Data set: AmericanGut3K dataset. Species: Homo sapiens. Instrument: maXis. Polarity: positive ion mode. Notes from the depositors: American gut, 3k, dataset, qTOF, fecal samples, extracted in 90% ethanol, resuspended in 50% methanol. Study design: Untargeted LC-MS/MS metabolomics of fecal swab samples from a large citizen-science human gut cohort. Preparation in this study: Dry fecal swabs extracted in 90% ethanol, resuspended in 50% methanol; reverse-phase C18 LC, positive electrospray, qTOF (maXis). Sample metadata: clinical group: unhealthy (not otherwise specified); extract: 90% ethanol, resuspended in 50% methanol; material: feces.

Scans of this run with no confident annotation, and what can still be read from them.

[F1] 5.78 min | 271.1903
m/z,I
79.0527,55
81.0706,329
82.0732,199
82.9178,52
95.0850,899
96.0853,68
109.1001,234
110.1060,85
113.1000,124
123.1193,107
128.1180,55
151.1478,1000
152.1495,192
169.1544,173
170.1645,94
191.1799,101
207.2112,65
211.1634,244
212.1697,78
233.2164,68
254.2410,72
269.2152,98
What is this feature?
Ion formula C15H27O4+; adduct and structure open. This scan alone may not settle the call.
Peak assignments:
  81.0706 C6H9+
  95.0850 C7H11+
  109.1001 C8H13+
  151.1478 C11H19+
  191.1799 C14H23+ loss of CH4O4
Candidates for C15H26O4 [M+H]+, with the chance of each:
  methyl 2-acetyloxy-1-hexylcyclopentane-1-carboxylate, CCCCCCC1(C(=O)OC)CCCC1OC(C)=O: 10%
  CC(=O)OCCC1C(C)(C)CCCC1(C)OC(C)=O: 6%
  COC(=O)CCC1(C)C(C(=O)OC)CCC(C)C1C: 4%
  not listed: 80%

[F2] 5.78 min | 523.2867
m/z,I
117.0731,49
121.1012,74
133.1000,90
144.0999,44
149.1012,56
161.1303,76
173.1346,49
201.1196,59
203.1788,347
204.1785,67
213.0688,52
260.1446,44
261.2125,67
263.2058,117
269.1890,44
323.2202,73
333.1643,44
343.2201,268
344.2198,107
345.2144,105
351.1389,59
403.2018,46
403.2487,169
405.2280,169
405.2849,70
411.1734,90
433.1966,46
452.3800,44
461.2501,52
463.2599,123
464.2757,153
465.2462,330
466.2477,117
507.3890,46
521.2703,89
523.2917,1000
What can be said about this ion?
By mass alone: 121.1012 C9H13+.

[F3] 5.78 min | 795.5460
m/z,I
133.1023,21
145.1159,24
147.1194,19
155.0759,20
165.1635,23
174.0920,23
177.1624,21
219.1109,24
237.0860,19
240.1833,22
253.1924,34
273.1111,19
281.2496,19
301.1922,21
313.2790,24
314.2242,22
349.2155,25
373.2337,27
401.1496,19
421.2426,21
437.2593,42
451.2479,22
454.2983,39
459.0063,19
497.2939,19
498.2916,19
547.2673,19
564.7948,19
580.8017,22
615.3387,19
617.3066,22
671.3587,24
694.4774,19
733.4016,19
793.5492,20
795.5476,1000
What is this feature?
Ion formula probably C39H80NaO14+. This ion alone may not settle the call.

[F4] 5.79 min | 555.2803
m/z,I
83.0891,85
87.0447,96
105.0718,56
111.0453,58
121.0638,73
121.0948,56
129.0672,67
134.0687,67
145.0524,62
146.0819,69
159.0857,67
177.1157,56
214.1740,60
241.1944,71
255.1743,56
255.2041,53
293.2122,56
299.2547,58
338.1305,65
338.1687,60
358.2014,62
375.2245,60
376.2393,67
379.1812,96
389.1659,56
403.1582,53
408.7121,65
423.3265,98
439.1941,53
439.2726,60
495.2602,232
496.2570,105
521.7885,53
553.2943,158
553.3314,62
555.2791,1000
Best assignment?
Ion formula probably C26H44NaO11+. This scan alone may not settle the call.

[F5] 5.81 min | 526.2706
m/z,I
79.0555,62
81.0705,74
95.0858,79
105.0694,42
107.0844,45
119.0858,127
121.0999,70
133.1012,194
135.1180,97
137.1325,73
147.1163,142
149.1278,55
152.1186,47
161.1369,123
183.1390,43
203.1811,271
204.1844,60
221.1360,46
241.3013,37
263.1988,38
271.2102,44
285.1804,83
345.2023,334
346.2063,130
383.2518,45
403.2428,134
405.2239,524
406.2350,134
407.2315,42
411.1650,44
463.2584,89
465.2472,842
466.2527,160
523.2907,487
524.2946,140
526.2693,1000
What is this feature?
By mass alone: 149.1278 C6H17N2O2+, 147.1163 C11H15+, 137.1325 C10H17+, 133.1012 C10H13+, 119.0858 C9H11+, 95.0858 C7H11+, 81.0705 C6H9+.

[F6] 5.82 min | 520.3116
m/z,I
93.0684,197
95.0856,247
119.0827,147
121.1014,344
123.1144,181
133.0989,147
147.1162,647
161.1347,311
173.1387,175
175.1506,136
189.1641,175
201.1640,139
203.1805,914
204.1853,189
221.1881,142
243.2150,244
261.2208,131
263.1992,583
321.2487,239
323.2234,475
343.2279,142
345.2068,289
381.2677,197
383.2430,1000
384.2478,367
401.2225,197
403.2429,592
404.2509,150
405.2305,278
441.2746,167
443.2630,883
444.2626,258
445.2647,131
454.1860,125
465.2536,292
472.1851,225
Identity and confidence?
Ion formula C25H46NO10+; adduct and structure open. This scan alone may not settle the call.
Peak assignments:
  95.0856 C7H11+
  121.1014 C9H13+
  147.1162 C11H15+
  189.1641 C14H21+
  201.1640 C15H21+
  221.1881 C15H25O+
  261.2208 C18H29O+
  263.1992 C17H27O2+
  323.2234 C22H29NO+•
  343.2279 C22H31O3+
  383.2430 C21H35O6+
  443.2630 C23H39O8+ loss of C2H7NO2

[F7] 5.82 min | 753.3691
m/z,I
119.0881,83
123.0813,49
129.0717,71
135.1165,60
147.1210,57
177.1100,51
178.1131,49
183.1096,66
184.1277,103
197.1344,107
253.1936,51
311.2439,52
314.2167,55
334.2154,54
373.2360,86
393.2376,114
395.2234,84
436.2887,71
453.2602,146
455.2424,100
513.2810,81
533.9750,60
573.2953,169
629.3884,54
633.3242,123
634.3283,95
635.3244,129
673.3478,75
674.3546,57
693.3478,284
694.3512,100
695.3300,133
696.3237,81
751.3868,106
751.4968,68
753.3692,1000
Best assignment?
Ion formula probably C36H58NaO15+. This scan alone may not settle the call.

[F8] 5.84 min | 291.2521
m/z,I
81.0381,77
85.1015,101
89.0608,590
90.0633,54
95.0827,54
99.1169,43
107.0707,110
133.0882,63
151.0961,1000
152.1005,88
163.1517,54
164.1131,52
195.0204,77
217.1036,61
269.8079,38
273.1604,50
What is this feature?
Ion C16H35O4+, likely [M+H]+ of C16H34O4; structure open. This scan alone may not settle the call.
Peak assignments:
  85.1015 C6H13+
  99.1169 C7H15+
  107.0707 C4H11O3+
  151.0961 C6H15O4+
Candidates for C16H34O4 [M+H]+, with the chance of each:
  2-[2-(2-decoxyethoxy)ethoxy]ethanol, CCCCCCCCCCOCCOCCOCCO: 24%
  not listed: 76%

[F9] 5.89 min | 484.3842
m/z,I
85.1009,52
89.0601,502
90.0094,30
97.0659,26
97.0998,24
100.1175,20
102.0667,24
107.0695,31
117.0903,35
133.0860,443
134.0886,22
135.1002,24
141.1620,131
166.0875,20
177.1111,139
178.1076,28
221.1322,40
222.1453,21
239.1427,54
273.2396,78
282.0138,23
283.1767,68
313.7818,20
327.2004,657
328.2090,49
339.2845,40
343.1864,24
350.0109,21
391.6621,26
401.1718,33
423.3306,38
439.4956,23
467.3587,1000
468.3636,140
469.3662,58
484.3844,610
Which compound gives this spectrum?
Tentatively CCCCCCCCCCOCCOCCOCCOCCOCCOCCOCCO or a related isomer (C24H50O8, [M+NH4]+). Class: Organooxygen compounds.
Peak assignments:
  85.1009 C6H13+
  89.0601 C4H9O2+
  133.0860 C6H13O3+
  177.1111 C8H17O4+
  327.2004 C14H31O8+
  467.3587 C24H51O8+ loss of NH3
  484.3844 C24H54NO8+ precursor
Candidates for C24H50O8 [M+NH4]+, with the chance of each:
  CCCCCCCCCCOCCOCCOCCOCCOCCOCCOCCO: 57%
  CC(C)CCCCCCCOCCOCCOCCOCCOCCOCCOCCO: 6%
  not listed: 37%

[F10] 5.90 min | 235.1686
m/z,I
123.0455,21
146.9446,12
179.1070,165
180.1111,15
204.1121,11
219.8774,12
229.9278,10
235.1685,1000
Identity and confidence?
Tentatively 3,5-Ditert-butyl-4-hydroxybenzaldehyde, CC(C)(C)c1cc(C=O)cc(C(C)(C)C)c1O (C15H22O2, [M+H]+). This scan alone may not settle the call.
Peak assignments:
  179.1070 C11H15O2+ loss of C4H8
  235.1685 C15H23O2+ precursor
Candidates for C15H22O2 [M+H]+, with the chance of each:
  3,5-Ditert-butyl-4-hydroxybenzaldehyde, CC(C)(C)c1cc(C=O)cc(C(C)(C)C)c1O: 52%
  3,5-Di-tert-butylsalicylaldehyde, CC(C)(C)c1cc(C=O)c(O)c(C(C)(C)C)c1: 27%
  not listed: 21%

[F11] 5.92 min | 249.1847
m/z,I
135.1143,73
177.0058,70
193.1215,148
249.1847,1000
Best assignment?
Ion formula probably C16H25O2+.
Peak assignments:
  193.1215 C12H17O2+ loss of C4H8
  249.1847 C16H25O2+ precursor
Candidates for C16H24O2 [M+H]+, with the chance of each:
  6-ethoxy-2,2,5,7,8-pentamethyl-3,4-dihydrochromene, CCOc1c(C)c(C)c2c(c1C)CCC(C)(C)O2: 14%
  3',5'-Bis(tert-butyl)-4'-hydroxyacetophenone, CC(=O)c1cc(C(C)(C)C)c(O)c(C(C)(C)C)c1: 3%
  not listed: 83%

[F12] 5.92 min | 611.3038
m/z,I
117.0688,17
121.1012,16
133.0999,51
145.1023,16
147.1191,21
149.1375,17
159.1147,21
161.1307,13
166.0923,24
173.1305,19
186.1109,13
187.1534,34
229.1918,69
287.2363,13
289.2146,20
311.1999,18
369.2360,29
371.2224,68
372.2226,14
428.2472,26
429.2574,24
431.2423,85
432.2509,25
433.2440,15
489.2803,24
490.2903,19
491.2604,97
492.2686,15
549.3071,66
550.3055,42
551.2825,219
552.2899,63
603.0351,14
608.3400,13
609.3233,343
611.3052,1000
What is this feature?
Ion formula probably C29H48NaO12+. This scan alone may not settle the call.
Peak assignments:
  117.0688 C9H9+
  121.1012 C9H13+
  133.0999 C10H13+
  311.1999 C21H27O2+
  429.2574 C24H38NaO5+
  431.2423 C23H36NaO6+
  489.2803 C26H42NaO7+
  551.2825 C27H44NaO10+ loss of C2H4O2
  611.3052 C29H48NaO12+ precursor

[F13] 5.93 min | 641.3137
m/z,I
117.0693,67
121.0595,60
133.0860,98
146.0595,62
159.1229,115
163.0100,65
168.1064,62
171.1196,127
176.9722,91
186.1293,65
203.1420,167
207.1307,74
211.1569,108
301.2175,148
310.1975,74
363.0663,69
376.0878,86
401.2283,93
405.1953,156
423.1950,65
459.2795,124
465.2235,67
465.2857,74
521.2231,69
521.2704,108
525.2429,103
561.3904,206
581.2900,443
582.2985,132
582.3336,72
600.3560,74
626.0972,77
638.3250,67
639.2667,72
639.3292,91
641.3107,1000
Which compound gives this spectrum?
Ion formula probably C30H50NaO13+.
Peak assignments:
  117.0693 C9H9+
  133.0860 C6H13O3+
  203.1420 C14H19O+
  301.2175 C20H29O2+
  401.2283 C22H34NaO5+
  405.1953 C15H33O12+
  459.2795 C20H43O11+
  465.2857 C26H41O7+
  521.2231 C23H37O13+
  581.2900 C28H46NaO11+ loss of C2H4O2
  641.3107 C30H50NaO13+ precursor

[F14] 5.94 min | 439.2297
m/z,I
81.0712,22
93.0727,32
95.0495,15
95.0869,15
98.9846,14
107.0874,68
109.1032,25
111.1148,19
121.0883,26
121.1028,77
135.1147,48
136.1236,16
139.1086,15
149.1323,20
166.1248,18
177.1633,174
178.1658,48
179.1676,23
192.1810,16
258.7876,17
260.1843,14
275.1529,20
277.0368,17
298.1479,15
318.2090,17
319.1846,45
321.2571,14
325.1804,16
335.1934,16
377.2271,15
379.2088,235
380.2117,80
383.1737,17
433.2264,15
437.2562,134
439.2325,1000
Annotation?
Ion formula probably C21H36NaO8+. This scan alone may not settle the call.

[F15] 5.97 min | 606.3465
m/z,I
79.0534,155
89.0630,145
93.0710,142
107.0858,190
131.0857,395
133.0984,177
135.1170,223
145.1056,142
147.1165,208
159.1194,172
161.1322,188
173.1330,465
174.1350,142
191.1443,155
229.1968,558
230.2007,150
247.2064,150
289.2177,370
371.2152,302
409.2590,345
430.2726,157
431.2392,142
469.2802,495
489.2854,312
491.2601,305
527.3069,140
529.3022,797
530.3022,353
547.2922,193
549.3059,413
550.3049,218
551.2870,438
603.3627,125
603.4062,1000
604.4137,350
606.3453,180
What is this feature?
Ion formula probably C29H52NO12+. This ion alone may not settle the call.

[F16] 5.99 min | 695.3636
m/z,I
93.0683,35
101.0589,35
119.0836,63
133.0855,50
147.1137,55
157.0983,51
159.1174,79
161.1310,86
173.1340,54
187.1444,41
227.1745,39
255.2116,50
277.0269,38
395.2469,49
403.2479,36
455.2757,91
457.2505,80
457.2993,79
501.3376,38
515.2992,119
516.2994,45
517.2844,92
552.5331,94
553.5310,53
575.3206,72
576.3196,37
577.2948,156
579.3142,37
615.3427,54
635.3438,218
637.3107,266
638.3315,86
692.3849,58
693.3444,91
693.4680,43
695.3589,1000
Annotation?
Ion formula probably C36H55O13+.
